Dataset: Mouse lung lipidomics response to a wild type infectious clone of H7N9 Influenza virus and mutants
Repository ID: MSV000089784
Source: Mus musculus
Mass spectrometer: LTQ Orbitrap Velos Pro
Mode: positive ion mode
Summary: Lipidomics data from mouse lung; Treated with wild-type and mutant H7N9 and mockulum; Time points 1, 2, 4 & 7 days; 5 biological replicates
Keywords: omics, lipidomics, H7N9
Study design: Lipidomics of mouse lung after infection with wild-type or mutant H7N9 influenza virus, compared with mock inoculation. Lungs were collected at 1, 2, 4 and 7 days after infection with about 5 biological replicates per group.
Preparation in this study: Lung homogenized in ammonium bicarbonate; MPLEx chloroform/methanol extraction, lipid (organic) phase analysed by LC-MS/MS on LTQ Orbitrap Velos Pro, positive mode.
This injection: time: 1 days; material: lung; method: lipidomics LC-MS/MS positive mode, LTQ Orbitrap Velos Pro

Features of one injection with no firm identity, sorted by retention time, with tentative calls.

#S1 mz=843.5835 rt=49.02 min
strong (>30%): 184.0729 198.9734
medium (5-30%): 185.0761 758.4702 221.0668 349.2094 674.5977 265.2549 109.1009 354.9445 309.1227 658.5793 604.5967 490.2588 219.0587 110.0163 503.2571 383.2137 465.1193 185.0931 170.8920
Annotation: Tentatively the lipid PS 39:4 (C45H80NO10P, [M+NH4]+).

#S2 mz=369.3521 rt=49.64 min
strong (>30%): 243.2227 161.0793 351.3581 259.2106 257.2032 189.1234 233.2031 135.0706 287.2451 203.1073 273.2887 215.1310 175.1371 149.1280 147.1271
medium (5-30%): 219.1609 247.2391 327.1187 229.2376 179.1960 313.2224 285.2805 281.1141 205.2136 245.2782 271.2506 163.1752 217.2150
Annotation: The ion is C27H45+. A better scan would help confirm this. Some main peaks are unassigned, so the spectrum may be mixed.

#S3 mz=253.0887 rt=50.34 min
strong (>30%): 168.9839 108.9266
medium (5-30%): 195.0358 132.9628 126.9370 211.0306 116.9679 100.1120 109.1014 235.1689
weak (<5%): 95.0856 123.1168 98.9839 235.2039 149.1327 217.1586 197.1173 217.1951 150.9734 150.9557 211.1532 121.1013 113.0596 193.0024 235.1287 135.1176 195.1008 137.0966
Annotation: Low-mass fragments fit 109.1014 C8H13+. No confident formula. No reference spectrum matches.

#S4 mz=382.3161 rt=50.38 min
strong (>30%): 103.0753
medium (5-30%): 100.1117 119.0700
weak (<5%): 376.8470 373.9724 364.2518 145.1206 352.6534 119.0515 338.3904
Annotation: Low-mass fragments fit 119.0700 C5H11O3+, 103.0753 C5H11O2+, 100.1117 C6H14N+. No confident formula. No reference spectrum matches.

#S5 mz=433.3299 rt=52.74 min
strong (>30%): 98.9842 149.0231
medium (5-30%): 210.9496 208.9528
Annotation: Ion formula probably C27H45O4+. Some main peaks are unassigned, so the spectrum may be mixed.

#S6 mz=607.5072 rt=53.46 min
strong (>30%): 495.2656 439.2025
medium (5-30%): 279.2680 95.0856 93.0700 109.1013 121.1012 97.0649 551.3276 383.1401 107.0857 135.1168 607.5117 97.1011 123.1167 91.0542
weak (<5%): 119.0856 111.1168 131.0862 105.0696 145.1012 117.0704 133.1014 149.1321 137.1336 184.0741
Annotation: Low-mass fragments fit 135.1168 C10H15+, 123.1167 C9H15+, 121.1012 C9H13+, 109.1013 C8H13+, 107.0857 C8H11+, 97.1011 C7H13+, 97.0649 C6H9O+, 95.0856 C7H11+, 93.0700 C7H9+, 91.0542 C7H7+. No confident formula. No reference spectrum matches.

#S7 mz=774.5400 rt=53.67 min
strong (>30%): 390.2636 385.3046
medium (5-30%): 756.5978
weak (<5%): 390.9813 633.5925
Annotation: The ion is C45H77NO7P+. Likely class: Glycerophospholipids. A better scan would help confirm this.
Peak formulas, by exact mass: 390.2636 = C23H36NO4+

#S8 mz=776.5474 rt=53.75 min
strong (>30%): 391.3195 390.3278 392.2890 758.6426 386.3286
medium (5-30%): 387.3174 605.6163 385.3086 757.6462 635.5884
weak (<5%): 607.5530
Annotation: Ion formula probably C45H77NO7P+. What was isolated is the M+2 isotope of that ion.

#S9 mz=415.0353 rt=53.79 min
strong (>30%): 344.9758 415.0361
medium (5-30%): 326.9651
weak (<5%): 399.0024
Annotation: Reads as inorganic or metal-containing ion.

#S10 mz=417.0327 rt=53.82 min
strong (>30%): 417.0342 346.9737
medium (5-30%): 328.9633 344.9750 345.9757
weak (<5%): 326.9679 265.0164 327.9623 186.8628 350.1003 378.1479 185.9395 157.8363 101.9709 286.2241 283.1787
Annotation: Reads as inorganic or metal-containing ion.

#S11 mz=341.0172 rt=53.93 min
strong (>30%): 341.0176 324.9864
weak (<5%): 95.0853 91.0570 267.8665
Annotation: Candidate ion formulas, none certain: C14H14ClN2O2S2+ 0.46. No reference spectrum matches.

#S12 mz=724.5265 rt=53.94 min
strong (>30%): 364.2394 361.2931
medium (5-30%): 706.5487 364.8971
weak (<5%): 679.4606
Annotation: The ion is C41H75NO7P+. Likely class: Glycerophospholipids. A better scan would help confirm this.

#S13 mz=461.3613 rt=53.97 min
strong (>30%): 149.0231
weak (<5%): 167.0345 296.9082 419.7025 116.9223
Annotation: Likely formula C29H48O4 ([M+H]+, ion C29H49O4+). Likely class: Benzene and substituted derivatives.
Peak formulas, by exact mass: 149.0231 = C8H5O3+
Structure candidates for C29H48O4 [M+H]+, most likely first: 1-O-decyl 2-O-undecyl benzene-1,2-dicarboxylate, CCCCCCCCCCCOC(=O)c1ccccc1C(=O)OCCCCCCCCCC 16%; 2-henicosoxycarbonylbenzoic acid, CCCCCCCCCCCCCCCCCCCCCOC(=O)c1ccccc1C(=O)O 10%; 2-O-heptan-2-yl 1-O-tetradecyl benzene-1,2-dicarboxylate, CCCCCCCCCCCCCCOC(=O)c1ccccc1C(=O)OC(C)CCCCC 3%; none of these 71%

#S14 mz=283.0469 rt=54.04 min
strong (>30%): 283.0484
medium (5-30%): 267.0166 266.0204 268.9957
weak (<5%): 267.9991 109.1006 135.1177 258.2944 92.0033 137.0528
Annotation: Precursor loses NH3 to 266.0204. Candidate ion formulas, none certain: C12H12ClN2O4+ 0.36. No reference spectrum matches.

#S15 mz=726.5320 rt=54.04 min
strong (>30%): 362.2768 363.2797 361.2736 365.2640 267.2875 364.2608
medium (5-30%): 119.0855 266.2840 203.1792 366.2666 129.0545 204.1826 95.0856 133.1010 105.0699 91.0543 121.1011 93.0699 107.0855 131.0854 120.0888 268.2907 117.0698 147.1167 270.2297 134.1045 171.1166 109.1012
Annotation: Ion formula probably C41H75NO7P+. What was isolated is the M+2 isotope of that ion.

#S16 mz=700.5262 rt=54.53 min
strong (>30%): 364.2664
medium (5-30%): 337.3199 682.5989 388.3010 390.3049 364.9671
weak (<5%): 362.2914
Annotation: The ion is C39H75NO7P+. A better scan would help confirm this.

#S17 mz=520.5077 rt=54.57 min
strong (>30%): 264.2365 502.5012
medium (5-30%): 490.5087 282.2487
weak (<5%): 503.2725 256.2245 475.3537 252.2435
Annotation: The ion is C34H66NO2+. A better scan would help confirm this.

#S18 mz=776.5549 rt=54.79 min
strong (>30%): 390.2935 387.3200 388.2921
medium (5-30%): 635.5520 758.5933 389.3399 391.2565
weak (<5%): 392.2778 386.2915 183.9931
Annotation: The ion is C45H79NO7P+. Likely class: Glycerophospholipids. A better scan would help confirm this.
Peak formulas, by exact mass: 389.3399 = C26H45O2+; 392.2778 = C23H38NO4+; 635.5520 = C40H76O3P+ (C5H3NO4 lost)

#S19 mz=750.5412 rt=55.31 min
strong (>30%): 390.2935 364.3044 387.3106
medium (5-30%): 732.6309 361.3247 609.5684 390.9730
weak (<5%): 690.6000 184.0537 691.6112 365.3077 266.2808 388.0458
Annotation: Ion formula probably C43H77NO7P+. A better scan would help confirm this.
